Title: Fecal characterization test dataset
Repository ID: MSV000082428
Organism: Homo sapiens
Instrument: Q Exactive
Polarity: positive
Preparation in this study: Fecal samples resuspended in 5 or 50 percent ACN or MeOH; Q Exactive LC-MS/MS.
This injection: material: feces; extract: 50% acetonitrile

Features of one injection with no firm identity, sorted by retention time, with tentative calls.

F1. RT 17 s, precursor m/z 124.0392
80.050 11 C5H6N+ loss of CO2
81.045 6
82.014 1
82.048 1
95.049 2
95.060 3
96.044 6 C5H6NO+ loss of CO
100.024 4
101.025 1
106.029 1 C6H4NO+ loss of H2O
118.035 1
119.019 1
124.039 100 C6H6NO2+ (precursor)
What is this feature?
Likely nicotinic acid, O=C(O)c1cccnc1 (C6H5NO2, [M+H]+). Class: Pyridines and derivatives.
Possible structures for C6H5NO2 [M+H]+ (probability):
- nicotinic acid, O=C(O)c1cccnc1 0.74
- Isonicotinic acid, O=C(O)c1ccncc1 0.05
- none of these 0.21

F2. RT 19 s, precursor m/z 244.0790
58.066 2 C3H8N+
60.081 5 C3H10N+
70.065 20 C4H8N+
72.081 8 C4H10N+
84.045 5 C4H6NO+
84.081 23 C5H10N+
86.060 3 C4H8NO+
86.096 6 C5H12N+
100.076 15 C5H10NO+
110.071 2
112.087 6
114.091 21 C6H12NO+
129.102 6
130.086 4 C6H12NO2+
147.113 4
156.102 3
184.097 6
185.091 2
190.989 16
220.981 11
226.069 16 C8H13NNaO5+ loss of H2O
244.079 100 C8H15NNaO6+ (precursor)
Which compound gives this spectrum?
Ion C8H15NNaO6+, likely [M+Na]+ of C8H15NO6; structure open.
Possible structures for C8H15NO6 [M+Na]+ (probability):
- CN(C=O)C1C(O)OC(CO)C(O)C1O 0.21
- N-acetylglucosamine, CC(=O)NC1C(O)OC(CO)C(O)C1O 0.17
- none of these 0.62

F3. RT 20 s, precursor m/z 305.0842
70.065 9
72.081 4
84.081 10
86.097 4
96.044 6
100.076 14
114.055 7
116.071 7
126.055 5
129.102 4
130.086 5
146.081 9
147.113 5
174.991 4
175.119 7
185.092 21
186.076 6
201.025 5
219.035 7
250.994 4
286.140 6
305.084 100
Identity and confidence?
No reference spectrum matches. No formula scored well. Small ions: 146.081 C6H12NO3+, 130.086 C6H12NO2+, 126.055 C6H8NO2+, 116.071 C5H10NO2+, 114.055 C5H8NO2+, 100.076 C5H10NO+, 96.044 C5H6NO+, 86.097 C5H12N+, 84.081 C5H10N+, 72.081 C4H10N+, 70.065 C4H8N+. Possible markers: 86.097 (leucine or isoleucine immonium), 84.081 (lysine or pipecolate immonium), 70.065 (proline immonium).

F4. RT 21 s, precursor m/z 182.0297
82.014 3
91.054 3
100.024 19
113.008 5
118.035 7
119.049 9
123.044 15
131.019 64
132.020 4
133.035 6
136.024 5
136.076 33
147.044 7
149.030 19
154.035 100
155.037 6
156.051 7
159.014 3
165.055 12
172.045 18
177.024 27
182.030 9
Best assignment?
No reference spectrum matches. No formula scored well. Precursor loses CO to 154.035.

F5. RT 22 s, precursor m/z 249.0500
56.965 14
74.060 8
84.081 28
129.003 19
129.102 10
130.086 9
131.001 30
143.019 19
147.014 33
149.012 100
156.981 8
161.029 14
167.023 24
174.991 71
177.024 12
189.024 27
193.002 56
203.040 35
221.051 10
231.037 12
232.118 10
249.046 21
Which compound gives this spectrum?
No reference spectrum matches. No formula scored well. Small ions: 74.060 C3H8NO+.

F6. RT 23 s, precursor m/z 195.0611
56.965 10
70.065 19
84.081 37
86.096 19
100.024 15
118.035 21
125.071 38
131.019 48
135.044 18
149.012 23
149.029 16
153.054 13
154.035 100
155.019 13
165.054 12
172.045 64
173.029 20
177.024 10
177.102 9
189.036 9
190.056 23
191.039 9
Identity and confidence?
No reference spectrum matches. No formula scored well. Small ions: 125.071 C6H9N2O+.

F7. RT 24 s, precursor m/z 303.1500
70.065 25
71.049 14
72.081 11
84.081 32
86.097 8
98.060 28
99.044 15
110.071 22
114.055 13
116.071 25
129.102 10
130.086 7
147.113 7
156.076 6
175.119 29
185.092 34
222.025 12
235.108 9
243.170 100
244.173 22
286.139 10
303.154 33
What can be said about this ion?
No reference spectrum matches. No formula scored well. Small ions: 156.076 C6H10N3O2+, 147.113 C6H15N2O2+, 130.086 C6H12NO2+, 129.102 C6H13N2O+, 116.071 C5H10NO2+, 114.055 C5H8NO2+, 110.071 C5H8N3+, 99.044 C5H7O2+, 98.060 C5H8NO+, 86.097 C5H12N+, 84.081 C5H10N+, 72.081 C4H10N+, 71.049 C4H7O+, 70.065 C4H8N+. Possible markers: 110.071 (histidine immonium), 84.081 (lysine or pipecolate immonium), 70.065 (proline immonium).

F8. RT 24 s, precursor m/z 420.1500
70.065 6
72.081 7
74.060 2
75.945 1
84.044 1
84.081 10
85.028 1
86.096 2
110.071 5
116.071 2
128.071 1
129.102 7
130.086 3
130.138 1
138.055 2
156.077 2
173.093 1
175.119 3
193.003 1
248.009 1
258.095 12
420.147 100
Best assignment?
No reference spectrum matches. No formula scored well. Small ions: 156.077 C6H10N3O2+, 138.055 C7H8NO2+, 129.102 C6H13N2O+, 128.071 C6H10NO2+, 116.071 C5H10NO2+, 110.071 C5H8N3+, 86.096 C5H12N+, 85.028 C4H5O2+, 84.081 C5H10N+, 84.044 C4H6NO+, 74.060 C3H8NO+, 72.081 C4H10N+, 70.065 C4H8N+. Possible markers: 110.071 (histidine immonium), 86.096 (leucine or isoleucine immonium), 84.081 (lysine or pipecolate immonium).

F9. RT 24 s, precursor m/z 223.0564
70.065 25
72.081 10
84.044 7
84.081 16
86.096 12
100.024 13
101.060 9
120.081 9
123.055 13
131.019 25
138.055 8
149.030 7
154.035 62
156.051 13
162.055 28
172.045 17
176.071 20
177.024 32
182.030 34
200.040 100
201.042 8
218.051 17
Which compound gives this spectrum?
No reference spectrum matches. No formula scored well. Small ions: 101.060 C5H9O2+.

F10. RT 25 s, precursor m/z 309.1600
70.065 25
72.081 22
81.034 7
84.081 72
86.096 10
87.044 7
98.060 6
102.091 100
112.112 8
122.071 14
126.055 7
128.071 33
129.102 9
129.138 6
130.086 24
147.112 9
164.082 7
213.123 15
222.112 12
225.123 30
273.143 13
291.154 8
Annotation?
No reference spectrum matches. Ranked ion formulas (unconfirmed): C19H21N2O2+ 0.12. Small ions: 147.112 C6H15N2O2+, 130.086 C6H12NO2+, 129.138 C7H17N2+, 129.102 C6H13N2O+, 128.071 C6H10NO2+, 126.055 C6H8NO2+, 122.071 C6H8N3+, 112.112 C7H14N+, 102.091 C5H12NO+, 98.060 C5H8NO+, 87.044 C4H7O2+, 86.096 C5H12N+, 84.081 C5H10N+, 81.034 C5H5O+, 72.081 C4H10N+, 70.065 C4H8N+. Possible markers: 84.081 (lysine or pipecolate immonium), 70.065 (proline immonium).

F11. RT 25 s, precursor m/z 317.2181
70.065 32 C4H8N+
72.081 35 C4H10N+
84.044 13 C4H6NO+
84.081 100 C5H10N+
86.096 62 C5H12N+
102.055 8 C4H8NO2+
110.071 9 C5H8N3+
115.086 8 C5H11N2O+
116.070 11 C5H10NO2+
129.102 70 C6H13N2O+
130.086 56 C6H12NO2+
143.118 59 C7H15N2O+
147.113 70 C6H15N2O2+
158.092 19 C6H12N3O2+
171.113 8 C8H15N2O2+
175.119 11 C6H15N4O2+
179.034 8
183.113 7 C9H15N2O2+
186.124 9 C8H16N3O2+
204.134 20 C8H18N3O3+
289.026 10
317.222 45 C14H29N4O4+ (precursor)
What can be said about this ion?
Tentatively isoleucylglycyllysine, CCC(C)C(N)C(=O)NCC(=O)NC(CCCCN)C(=O)O or a related isomer (C14H28N4O4, [M+H]+).
Possible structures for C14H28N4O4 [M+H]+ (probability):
- leucylglycyllysine, CC(C)CC(N)C(=O)NCC(=O)NC(CCCCN)C(=O)O 0.09
- isoleucylglycyllysine, CCC(C)C(N)C(=O)NCC(=O)NC(CCCCN)C(=O)O 0.07
- glycylisoleucyllysine, CCC(C)C(NC(=O)CN)C(=O)NC(CCCCN)C(=O)O 0.04
- none of these 0.80

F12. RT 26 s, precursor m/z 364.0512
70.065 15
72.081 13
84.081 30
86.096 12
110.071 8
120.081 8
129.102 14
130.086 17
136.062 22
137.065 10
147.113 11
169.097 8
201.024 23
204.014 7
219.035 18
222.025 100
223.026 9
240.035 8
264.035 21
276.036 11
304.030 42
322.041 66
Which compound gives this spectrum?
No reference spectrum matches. Ranked ion formulas (unconfirmed): C9H16N3NaO9P+ 0.57; C16H15ClN3O3S+ 0.42. Top candidate: [M+Na]+ of C9H16N3O9P. If C9H16N3NaO9P+: fragments: 322.041 C7H14N3NaO8P+, 304.030 C7H12N3NaO7P+, 169.097 C8H13N2O2+, 147.113 C6H15N2O2+, 130.086 C6H12NO2+, 129.102 C6H13N2O+, 120.081 C8H10N+, 110.071 C5H8N3+, 86.096 C5H12N+, 84.081 C5H10N+, 72.081 C4H10N+, 70.065 C4H8N+. Precursor loses C2H2O to 322.041, C2H4O2 to 304.030.

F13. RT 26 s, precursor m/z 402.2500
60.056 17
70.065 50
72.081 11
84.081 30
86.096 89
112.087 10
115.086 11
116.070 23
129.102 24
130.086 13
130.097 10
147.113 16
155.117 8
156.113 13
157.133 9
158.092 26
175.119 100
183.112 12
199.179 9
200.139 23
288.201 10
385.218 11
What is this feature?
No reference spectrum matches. Ranked ion formulas (unconfirmed): C21H32N5O3+ 0.13. Small ions: 158.092 C6H12N3O2+, 156.113 C7H14N3O+, 147.113 C6H15N2O2+, 129.102 C6H13N2O+, 116.070 C5H10NO2+, 115.086 C5H11N2O+, 112.087 C5H10N3+, 86.096 C5H12N+, 84.081 C5H10N+, 72.081 C4H10N+, 70.065 C4H8N+. Possible markers: 86.096 (leucine or isoleucine immonium), 84.081 (lysine or pipecolate immonium), 70.065 (proline immonium).

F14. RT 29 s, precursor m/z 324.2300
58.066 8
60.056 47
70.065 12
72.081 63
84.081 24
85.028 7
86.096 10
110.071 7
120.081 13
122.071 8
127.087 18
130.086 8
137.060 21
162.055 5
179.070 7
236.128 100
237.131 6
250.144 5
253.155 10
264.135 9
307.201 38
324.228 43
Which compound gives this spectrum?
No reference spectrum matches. No formula scored well. Small ions: 130.086 C6H12NO2+, 127.087 C6H11N2O+, 122.071 C6H8N3+, 120.081 C8H10N+, 110.071 C5H8N3+, 86.096 C5H12N+, 85.028 C4H5O2+, 84.081 C5H10N+, 72.081 C4H10N+, 70.065 C4H8N+, 58.066 C3H8N+. Possible markers: 84.081 (lysine or pipecolate immonium).

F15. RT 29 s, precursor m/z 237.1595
58.066 7 C3H8N+
70.065 5 C4H8N+
72.081 64 C4H10N+
84.081 7 C5H10N+
86.096 3
101.107 4
107.049 9 C7H7O+
120.081 19 C8H10N+
121.065 14 C8H9O+
136.076 4
146.060 16
149.060 44 C9H9O2+ loss of C4H12N2
150.054 4
192.066 3
219.991 3
220.133 100 C13H18NO2+ loss of NH3
221.137 5
237.160 46 C13H21N2O2+ (precursor)
Annotation?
[M+H]+ of C13H20N2O2; best candidate, uncertain: N-(4-aminobutyl)-3-(4-hydroxyphenyl)propanimidic acid, NCCCCNC(=O)CCc1ccc(O)cc1.
Possible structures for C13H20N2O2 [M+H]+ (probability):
- N-(4-aminobutyl)-3-(4-hydroxyphenyl)propanimidic acid, NCCCCNC(=O)CCc1ccc(O)cc1 0.60
- N-(4-aminobutyl)-3-(2-hydroxyphenyl)propanamide, NCCCCNC(=O)CCc1ccccc1O 0.05
- none of these 0.35

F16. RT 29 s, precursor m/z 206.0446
60.045 8
70.065 8
72.081 9
84.081 16
107.049 17 C7H7O+ loss of C3HNO3
110.071 12
118.065 15 C8H8N+ loss of C2O4
120.081 9
144.080 18
146.060 96
147.064 12
149.060 7
154.035 13
159.092 8
160.040 8
162.055 56 C9H8NO2+ loss of CO2
187.008 13
188.035 25 C10H6NO3+ loss of H2O
188.070 100
188.091 7
189.074 17
206.045 15 C10H8NO4+ (precursor)
Which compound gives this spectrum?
Best ion formula, uncertain: C10H8NO4+.

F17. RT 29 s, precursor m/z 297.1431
70.065 8 C4H8N+
72.081 10 C4H10N+
84.081 25 C5H10N+
86.096 9 C5H12N+
110.071 7
120.081 6 C8H10N+
122.071 19
126.055 8 C6H8NO2+
130.086 7 C6H12NO2+
136.076 10 C8H10NO+
151.084 10
152.069 11
163.087 5 C9H11N2O+
182.081 6 C9H12NO3+
192.102 49 C11H14NO2+
193.107 5
194.117 5 C11H16NO2+
197.090 20
210.112 7 C11H16NO3+ loss of C3H5NO2
239.114 7
255.133 8
297.144 100 C14H21N2O5+ (precursor)
Which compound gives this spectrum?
Ion C14H21N2O5+, likely [M+H]+ of C14H20N2O5; structure open. Class: Carboxylic acids and derivatives. A better scan would help confirm this.
Possible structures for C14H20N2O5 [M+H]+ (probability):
- CC(=O)NC(CCCCn1cc(O)c(=O)cc1C)C(=O)O (in silico) 0.06
- CC(=O)NC(CCCCn1ccc(=O)c(O)c1C)C(=O)O (in silico) 0.04
- CC(=O)NC(CCCCNCC(=O)c1ccco1)C(=O)O (in silico) 0.03
- none of these 0.87

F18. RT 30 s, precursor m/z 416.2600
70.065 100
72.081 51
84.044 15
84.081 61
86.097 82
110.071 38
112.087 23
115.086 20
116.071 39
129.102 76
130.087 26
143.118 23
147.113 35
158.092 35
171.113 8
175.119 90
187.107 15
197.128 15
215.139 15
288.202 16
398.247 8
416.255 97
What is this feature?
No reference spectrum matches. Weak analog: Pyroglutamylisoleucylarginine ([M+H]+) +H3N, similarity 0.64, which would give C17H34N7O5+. Ranked ion formulas (unconfirmed): C17H34N7O5+ 0.22. Small ions: 171.113 C8H15N2O2+, 158.092 C6H12N3O2+, 147.113 C6H15N2O2+, 143.118 C7H15N2O+, 130.087 C6H12NO2+, 129.102 C6H13N2O+, 116.071 C5H10NO2+, 115.086 C5H11N2O+, 112.087 C5H10N3+, 110.071 C5H8N3+, 86.097 C5H12N+, 84.081 C5H10N+, 84.044 C4H6NO+, 72.081 C4H10N+, 70.065 C4H8N+. Possible markers: 110.071 (histidine immonium), 86.097 (leucine or isoleucine immonium), 84.081 (lysine or pipecolate immonium).

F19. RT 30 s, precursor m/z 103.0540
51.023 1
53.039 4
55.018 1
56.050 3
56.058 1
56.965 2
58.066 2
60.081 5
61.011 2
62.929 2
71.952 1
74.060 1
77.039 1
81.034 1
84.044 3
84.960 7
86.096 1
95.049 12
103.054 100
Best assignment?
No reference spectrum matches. No formula scored well. Small ions: 77.039 C6H5+, 53.039 C4H5+, 51.023 C4H3+.

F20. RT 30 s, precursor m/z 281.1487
60.081 6 C3H10N+
70.065 13 C4H8N+
72.081 23 C4H10N+
84.081 49 C5H10N+
86.097 6 C5H12N+
120.081 36 C8H10N+
121.065 7 C8H9O+
122.071 10
123.079 23
129.102 4 C6H13N2O+
130.086 7 C6H12NO2+
134.060 8 C8H8NO+
136.062 5
136.076 25 C8H10NO+
150.078 5
151.123 8 C9H15N2+
176.070 15 C10H10NO2+
235.108 5 C12H15N2O3+ loss of C2H6O
235.144 20 C13H19N2O2+ loss of CH2O2
235.180 17
236.183 5
281.149 100 C14H21N2O4+ (precursor)
What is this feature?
Best ion formula, uncertain: C14H21N2O4+.

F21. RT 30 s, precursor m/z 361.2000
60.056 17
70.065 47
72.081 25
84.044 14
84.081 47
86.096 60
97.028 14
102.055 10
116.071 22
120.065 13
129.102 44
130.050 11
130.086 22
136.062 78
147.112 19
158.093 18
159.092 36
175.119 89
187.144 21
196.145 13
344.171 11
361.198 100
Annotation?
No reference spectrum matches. No formula scored well. Small ions: 159.092 C10H11N2+, 158.093 C6H12N3O2+, 147.112 C6H15N2O2+, 136.062 C5H6N5+, 130.086 C6H12NO2+, 130.050 C5H8NO3+, 129.102 C6H13N2O+, 120.065 C4H10NO3+, 116.071 C5H10NO2+, 102.055 C4H8NO2+, 97.028 C5H5O2+, 86.096 C5H12N+, 84.081 C5H10N+, 84.044 C4H6NO+, 72.081 C4H10N+, 70.065 C4H8N+. Possible markers: 159.092 (tryptophan immonium), 136.062 (protonated adenine), 86.096 (leucine or isoleucine immonium).

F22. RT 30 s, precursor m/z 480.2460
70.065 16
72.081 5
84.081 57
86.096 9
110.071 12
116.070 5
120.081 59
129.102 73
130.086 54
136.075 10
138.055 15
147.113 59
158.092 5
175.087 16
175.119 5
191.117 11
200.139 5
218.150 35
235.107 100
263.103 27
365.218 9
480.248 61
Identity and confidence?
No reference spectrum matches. No formula scored well. Small ions: 147.113 C6H15N2O2+, 138.055 C7H8NO2+, 130.086 C6H12NO2+, 129.102 C6H13N2O+, 120.081 C8H10N+, 110.071 C5H8N3+, 86.096 C5H12N+, 84.081 C5H10N+, 72.081 C4H10N+, 70.065 C4H8N+. Possible markers: 120.081 (phenylalanine immonium), 84.081 (lysine or pipecolate immonium), 70.065 (proline immonium).
